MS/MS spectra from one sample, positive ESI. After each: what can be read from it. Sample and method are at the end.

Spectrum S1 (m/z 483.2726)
81.0701,10%[C6H9+] 83.0857,8%[C6H11+] 93.0700,5%[C7H9+] 95.0856,11%[C7H11+] 97.0650,4%[C6H9O+] 97.1013,7%[C7H13+] 107.0857,5%[C8H11+] 109.1013,6%[C8H13+] 121.1013,11% 123.0806,17% 123.1169,4% 135.1170,8%[C10H15+] 137.0963,5% 149.1327,4% 215.1437,3% 311.2585,100%[C19H35O3+ (C3H9O6P lost)] 435.2899,3% 465.3007,4%
Result: Likely formula C22H43O9P ([M+H]+, ion C22H44O9P+). Class: Glycerophospholipids. Confidence 0.91. It comes off at 10.3 min.

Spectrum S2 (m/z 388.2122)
81.0702,13%[C6H9+] 83.0856,8%[C6H11+] 93.0699,12%[C7H9+] 95.0856,25%[C7H11+] 97.0650,8%[C6H9O+] 105.0337,30%[C7H5O+] 107.0857,11%[C8H11+] 109.1014,22%[C8H13+] 121.1016,12% 123.0803,16% 123.1168,14%[C9H15+] 133.1015,8% 141.0910,11%[C8H13O2+] 163.0756,100%[C10H11O2+] 306.2149,17% 307.2182,79% 339.2447,18% 353.2121,8%
Result: Tentative composition C22H30NO5+. Confidence 0.60. It comes off at 10.3 min.

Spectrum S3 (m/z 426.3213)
95.0856,6%[C7H11+] 107.0857,7%[C8H11+] 109.1012,7%[C8H13+] 119.0858,5%[C9H11+] 121.1012,10% 123.0805,13% 123.1168,4%[C9H15+] 133.1012,5% 135.0807,5%[C9H11O+] 137.0962,10% 147.1167,5%[C11H15+] 149.0962,13%[C10H13O+] 179.1066,4%[C11H15O2+] 299.2008,5% 317.2114,16% 331.2271,9%[C21H31O3+ (C3H13NO2 lost)] 349.2377,100%[C21H33O4+ (C3H11NO lost)] 373.2733,5%[C24H37O3+ (2 H2O + NH3 lost)]
Result: Tentative composition C24H44NO5+. Another ion of the same compound would help confirm this. Confidence 0.55. It comes off at 10.4 min.

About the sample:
Sample origin: Pseudo-nitzschia cuspidata
Instrument: Q Exactive
Sample metadata: method: Q Exactive; treatment: jasmonic acid
Study: 220420 PcuspJA EnvMetabOrbi
Accession: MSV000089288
